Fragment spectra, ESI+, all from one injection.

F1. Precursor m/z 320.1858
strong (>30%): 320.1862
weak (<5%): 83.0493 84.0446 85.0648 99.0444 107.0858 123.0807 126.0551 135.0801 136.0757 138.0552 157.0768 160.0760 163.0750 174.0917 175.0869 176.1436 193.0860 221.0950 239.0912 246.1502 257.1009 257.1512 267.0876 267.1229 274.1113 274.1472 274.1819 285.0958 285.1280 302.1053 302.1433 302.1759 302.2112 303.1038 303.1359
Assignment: C18H26NO4+; most likely C18H25NO4 as [M+H]+. No structure assigned. Elutes at 191 s.

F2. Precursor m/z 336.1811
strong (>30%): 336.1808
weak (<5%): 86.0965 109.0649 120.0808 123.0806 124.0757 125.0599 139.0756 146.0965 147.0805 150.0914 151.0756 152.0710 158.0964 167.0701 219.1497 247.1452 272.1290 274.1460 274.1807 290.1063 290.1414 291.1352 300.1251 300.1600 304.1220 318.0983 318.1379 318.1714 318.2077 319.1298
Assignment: Ion formula C18H26NO5+; adduct and structure open. A better scan would help confirm this. (p = 0.91). Elutes at 183 s.
Peak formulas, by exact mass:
- 86.0965: C5H12N+
- 109.0649: C7H9O+
- 120.0808: C8H10N+
- 123.0806: C8H11O+
- 124.0757: C7H10NO+
- 125.0599: C7H9O2+
- 139.0756: C8H11O2+ loss of C10H15NO3
- 146.0965: C10H12N+ loss of C8H14O5
- 147.0805: C10H11O+ loss of C8H15NO4
- 150.0914: C9H12NO+ loss of C9H14O4
- 151.0756: C9H11O2+ loss of C9H15NO3
- 152.0710: C8H10NO2+ loss of C10H16O3
- 158.0964: C11H12N+ loss of C7H14O5
- 167.0701: C9H11O3+ loss of C9H15NO2
- 272.1290: C16H18NO3+ loss of C2H8O2
- 274.1807: C17H24NO2+ loss of CH2O3
- 300.1600: C18H22NO3+ loss of 2 H2O
- 318.1714: C18H24NO4+ loss of H2O
- 336.1808: precursor

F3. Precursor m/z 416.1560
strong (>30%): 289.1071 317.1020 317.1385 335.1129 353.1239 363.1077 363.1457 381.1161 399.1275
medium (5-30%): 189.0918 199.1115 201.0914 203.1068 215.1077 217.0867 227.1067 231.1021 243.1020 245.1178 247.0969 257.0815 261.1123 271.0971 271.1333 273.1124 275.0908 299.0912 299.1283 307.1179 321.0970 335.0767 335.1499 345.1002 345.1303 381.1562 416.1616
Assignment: C18H26NO10+; most likely C18H22O10 as [M+NH4]+. No structure assigned. (p = 0.98). Elutes at 189 s.
Peak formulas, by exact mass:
- 189.0918: C12H13O2+
- 199.1115: C14H15O+
- 201.0914: C13H13O2+
- 203.1068: C13H15O2+
- 215.1077: C14H15O2+
- 217.0867: C13H13O3+ loss of C5H13NO7
- 227.1067: C15H15O2+ loss of C3H11NO8
- 231.1021: C14H15O3+ loss of C4H11NO7
- 243.1020: C15H15O3+ loss of C3H11NO7
- 245.1178: C15H17O3+ loss of C3H9NO7
- 247.0969: C14H15O4+ loss of C4H11NO6
- 257.0815: C15H13O4+ loss of C3H13NO6
- 261.1123: C15H17O4+ loss of C3H9NO6
- 271.0971: C16H15O4+ loss of C2H11NO6
- 271.1333: C17H19O3+ loss of CH7NO7
- 273.1124: C16H17O4+ loss of C2H9NO6
- 275.0908: C15H15O5+ loss of C3H11NO5
- 289.1071: C16H17O5+ loss of C2H9NO5
- 299.0912: C17H15O5+ loss of CH11NO5
- 307.1179: C16H19O6+ loss of C2H7NO4
- 317.1020: C17H17O6+ loss of CH9NO4
- 321.0970: C16H17O7+ loss of C2H9NO3
- 335.0767: C16H15O8+ loss of C2H11NO2
- 335.1129: C17H19O7+ loss of CH7NO3
- 353.1239: C17H21O8+ loss of CH5NO2
- 363.1077: C18H19O8+ loss of 2 H2O + NH3

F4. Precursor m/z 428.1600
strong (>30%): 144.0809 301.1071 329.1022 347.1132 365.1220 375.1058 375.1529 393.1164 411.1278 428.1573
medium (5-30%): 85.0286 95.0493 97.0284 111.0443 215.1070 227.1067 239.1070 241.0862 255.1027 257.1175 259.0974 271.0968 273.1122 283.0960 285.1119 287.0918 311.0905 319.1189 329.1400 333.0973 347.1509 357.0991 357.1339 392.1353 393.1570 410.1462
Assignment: Reads as metal adduct ion. A better scan would help confirm this. (p = 0.73). Elutes at 184 s.

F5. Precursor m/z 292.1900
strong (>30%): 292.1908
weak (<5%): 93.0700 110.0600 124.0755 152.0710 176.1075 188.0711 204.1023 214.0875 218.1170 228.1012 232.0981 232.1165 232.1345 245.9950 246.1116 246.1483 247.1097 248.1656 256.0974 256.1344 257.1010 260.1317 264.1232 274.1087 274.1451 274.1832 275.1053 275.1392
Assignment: Best ion formula, uncertain: C17H26NO3+. Elutes at 185 s.

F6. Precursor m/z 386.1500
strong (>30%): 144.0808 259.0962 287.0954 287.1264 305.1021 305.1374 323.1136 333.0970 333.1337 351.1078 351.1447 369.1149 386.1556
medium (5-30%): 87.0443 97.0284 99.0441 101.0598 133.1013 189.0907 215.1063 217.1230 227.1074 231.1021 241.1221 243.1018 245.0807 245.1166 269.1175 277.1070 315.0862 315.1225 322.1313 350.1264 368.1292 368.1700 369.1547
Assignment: Reads as calcium adduct ion (CaC16H28NO7+). (p = 0.64). Elutes at 184 s.

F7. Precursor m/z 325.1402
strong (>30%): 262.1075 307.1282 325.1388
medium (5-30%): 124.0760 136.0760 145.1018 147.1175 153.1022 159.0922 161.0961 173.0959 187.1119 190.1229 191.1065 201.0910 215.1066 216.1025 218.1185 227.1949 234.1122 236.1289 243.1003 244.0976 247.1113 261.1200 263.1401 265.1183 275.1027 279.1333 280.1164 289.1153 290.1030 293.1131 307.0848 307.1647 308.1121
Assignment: Ion formula C15H21N2O6+; adduct and structure open. (p = 0.99). Elutes at 186 s.
Peak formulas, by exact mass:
- 124.0760: C7H10NO+
- 136.0760: C8H10NO+ loss of C7H11NO5
- 145.1018: C11H13+ loss of C4H8N2O6
- 147.1175: C11H15+ loss of C4H6N2O6
- 153.1022: C8H13N2O+ loss of C7H8O5
- 159.0922: C10H11N2+ loss of C5H10O6
- 161.0961: C11H13O+ loss of C4H8N2O5
- 173.0959: C12H13O+ loss of C3H8N2O5
- 187.1119: C13H15O+ loss of C2H6N2O5
- 190.1229: C12H16NO+ loss of C3H5NO5
- 191.1065: C12H15O2+ loss of C3H6N2O4
- 201.0910: C13H13O2+ loss of C2H8N2O4
- 215.1066: C14H15O2+ loss of CH6N2O4
- 216.1025: C13H14NO2+ loss of C2H7NO4
- 218.1185: C13H16NO2+ loss of C2H5NO4
- 234.1122: C13H16NO3+ loss of C2H5NO3
- 236.1289: C13H18NO3+ loss of C2H3NO3
- 244.0976: C14H14NO3+ loss of CH7NO3
- 262.1075: C14H16NO4+ loss of CH5NO2
- 263.1401: C14H19N2O3+ loss of CH2O3
- 265.1183: C13H17N2O4+ loss of C2H4O2
- 275.1027: C14H15N2O4+ loss of CH6O2
- 290.1030: C15H16NO5+ loss of H2O + NH3
- 293.1131: C14H17N2O5+ loss of CH4O
- 325.1388: precursor

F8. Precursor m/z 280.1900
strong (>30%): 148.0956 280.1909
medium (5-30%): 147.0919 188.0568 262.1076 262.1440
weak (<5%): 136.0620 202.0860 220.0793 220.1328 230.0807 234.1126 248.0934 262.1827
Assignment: Best ion formula, uncertain: C16H26NO3+. A better scan would help confirm this. Elutes at 190 s.

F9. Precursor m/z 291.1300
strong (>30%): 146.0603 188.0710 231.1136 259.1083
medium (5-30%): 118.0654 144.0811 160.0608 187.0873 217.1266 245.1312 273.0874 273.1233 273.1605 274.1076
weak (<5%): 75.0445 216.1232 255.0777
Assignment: Low-mass fragments fit 160.0608 C6H10NO4+, 118.0654 C8H8N+. No confident formula. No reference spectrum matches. Elutes at 188 s.

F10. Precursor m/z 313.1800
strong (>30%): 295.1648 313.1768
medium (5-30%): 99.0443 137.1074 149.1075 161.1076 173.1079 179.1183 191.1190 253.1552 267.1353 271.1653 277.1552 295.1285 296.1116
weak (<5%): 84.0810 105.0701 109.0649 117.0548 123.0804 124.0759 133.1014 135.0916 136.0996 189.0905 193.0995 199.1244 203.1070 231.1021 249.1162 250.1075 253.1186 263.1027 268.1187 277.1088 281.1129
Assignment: Low-mass fragments fit 161.1076 C10H13N2+, 149.1075 C9H13N2+, 137.1074 C8H13N2+, 135.0916 C8H11N2+, 133.1014 C10H13+, 124.0759 C7H10NO+, 123.0804 C8H11O+, 117.0548 C5H9O3+, 109.0649 C7H9O+, 105.0701 C8H9+, 99.0443 C5H7O2+, 84.0810 C5H10N+. No confident formula. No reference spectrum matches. Elutes at 187 s.

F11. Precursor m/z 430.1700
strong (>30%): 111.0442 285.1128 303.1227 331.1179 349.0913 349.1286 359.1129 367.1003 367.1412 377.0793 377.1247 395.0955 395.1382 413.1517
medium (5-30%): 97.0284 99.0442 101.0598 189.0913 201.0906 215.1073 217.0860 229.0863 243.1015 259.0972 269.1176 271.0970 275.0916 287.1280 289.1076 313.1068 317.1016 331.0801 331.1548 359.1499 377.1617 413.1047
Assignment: C19H28NO10+; most likely C19H24O10 as [M+NH4]+. No structure assigned. (p = 0.98). Elutes at 191 s.
Peak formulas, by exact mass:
- 97.0284: C5H5O2+
- 99.0442: C5H7O2+
- 101.0598: C5H9O2+
- 111.0442: C6H7O2+
- 189.0913: C12H13O2+
- 201.0906: C13H13O2+
- 215.1073: C14H15O2+
- 217.0860: C13H13O3+
- 229.0863: C14H13O3+
- 269.1176: C17H17O3+ loss of C2H11NO7
- 271.0970: C16H15O4+ loss of C3H13NO6
- 285.1128: C17H17O4+ loss of C2H11NO6
- 287.1280: C17H19O4+ loss of C2H9NO6
- 289.1076: C16H17O5+ loss of C3H11NO5
- 303.1227: C17H19O5+ loss of C2H9NO5
- 313.1068: C18H17O5+ loss of CH11NO5
- 317.1016: C17H17O6+ loss of C2H11NO4
- 331.1179: C18H19O6+ loss of CH9NO4
- 349.0913: C17H17O8+ loss of C2H11NO2
- 349.1286: C18H21O7+ loss of CH7NO3
- 359.1129: C19H19O7+ loss of H9NO3
- 377.1247: C19H21O8+ loss of 2 H2O + NH3

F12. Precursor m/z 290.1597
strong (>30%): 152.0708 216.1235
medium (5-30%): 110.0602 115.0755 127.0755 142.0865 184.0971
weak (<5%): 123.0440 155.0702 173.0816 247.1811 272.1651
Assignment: Best ion formula, uncertain: C13H24NO6+. (p = 0.64). Elutes at 188 s.
Peak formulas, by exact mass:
- 110.0602: C6H8NO+ loss of C7H16O5
- 115.0755: C6H11O2+ loss of C7H13NO4
- 123.0440: C7H7O2+ loss of C6H17NO4
- 127.0755: C7H11O2+ loss of C6H13NO4
- 142.0865: C7H12NO2+ loss of C6H12O4
- 152.0708: C8H10NO2+ loss of C5H14O4
- 155.0702: C8H11O3+ loss of C5H13NO3
- 173.0816: C8H13O4+ loss of C5H11NO2
- 184.0971: C9H14NO3+ loss of C4H10O3
- 216.1235: C10H18NO4+ loss of C3H6O2

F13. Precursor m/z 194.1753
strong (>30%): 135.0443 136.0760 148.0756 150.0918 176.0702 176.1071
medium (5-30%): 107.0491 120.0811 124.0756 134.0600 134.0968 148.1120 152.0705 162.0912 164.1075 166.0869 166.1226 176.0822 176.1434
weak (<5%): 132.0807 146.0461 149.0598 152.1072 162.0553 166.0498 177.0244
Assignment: No confident formula. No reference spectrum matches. Elutes at 189 s.

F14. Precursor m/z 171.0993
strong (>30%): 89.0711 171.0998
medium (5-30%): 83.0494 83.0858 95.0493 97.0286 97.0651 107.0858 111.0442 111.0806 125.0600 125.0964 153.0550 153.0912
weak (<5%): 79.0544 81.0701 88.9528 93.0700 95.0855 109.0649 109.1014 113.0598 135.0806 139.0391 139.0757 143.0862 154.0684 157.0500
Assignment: Ion formula C7H16NaO3+; adduct and structure open. This ion alone may not settle the call. Elutes at 192 s.

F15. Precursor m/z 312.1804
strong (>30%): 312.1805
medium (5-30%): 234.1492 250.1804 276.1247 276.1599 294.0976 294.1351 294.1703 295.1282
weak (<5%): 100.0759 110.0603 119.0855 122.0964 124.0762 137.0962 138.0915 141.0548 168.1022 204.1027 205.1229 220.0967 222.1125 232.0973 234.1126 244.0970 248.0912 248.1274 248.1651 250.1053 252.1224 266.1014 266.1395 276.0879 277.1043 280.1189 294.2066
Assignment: Best ion formula, uncertain: C16H26NO5+. (p = 0.86). Elutes at 193 s.
Peak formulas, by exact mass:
- 100.0759: C5H10NO+
- 110.0603: C6H8NO+
- 119.0855: C9H11+ loss of C7H15NO5
- 122.0964: C8H12N+ loss of C8H14O5
- 124.0762: C7H10NO+ loss of C9H16O4
- 137.0962: C9H13O+ loss of C7H13NO4
- 138.0915: C8H12NO+ loss of C8H14O4
- 141.0548: C7H9O3+ loss of C9H17NO2
- 168.1022: C9H14NO2+ loss of C7H12O3
- 205.1229: C13H17O2+ loss of C3H9NO3
- 222.1125: C12H16NO3+ loss of C4H10O2
- 232.0973: C13H14NO3+ loss of C3H12O2
- 234.1126: C13H16NO3+ loss of C3H10O2
- 234.1492: C14H20NO2+ loss of C2H6O3
- 248.1651: C15H22NO2+ loss of CH2O2 + H2O
- 250.1804: C15H24NO2+ loss of CH2O3
- 266.1395: C14H20NO4+ loss of C2H6O
- 276.1599: C16H22NO3+ loss of 2 H2O
- 294.1703: C16H24NO4+ loss of H2O
- 312.1805: precursor

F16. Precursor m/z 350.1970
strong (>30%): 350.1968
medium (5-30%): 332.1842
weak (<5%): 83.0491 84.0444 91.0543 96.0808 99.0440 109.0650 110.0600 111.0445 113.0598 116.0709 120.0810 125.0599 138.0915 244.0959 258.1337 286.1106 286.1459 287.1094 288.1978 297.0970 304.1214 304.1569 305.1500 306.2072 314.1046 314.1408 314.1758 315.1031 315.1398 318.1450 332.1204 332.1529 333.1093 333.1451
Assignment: Best ion formula, uncertain: C19H28NO5+. Elutes at 185 s.

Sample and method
Source given for the study: environmental samples
MS platform: Q Exactive
Sample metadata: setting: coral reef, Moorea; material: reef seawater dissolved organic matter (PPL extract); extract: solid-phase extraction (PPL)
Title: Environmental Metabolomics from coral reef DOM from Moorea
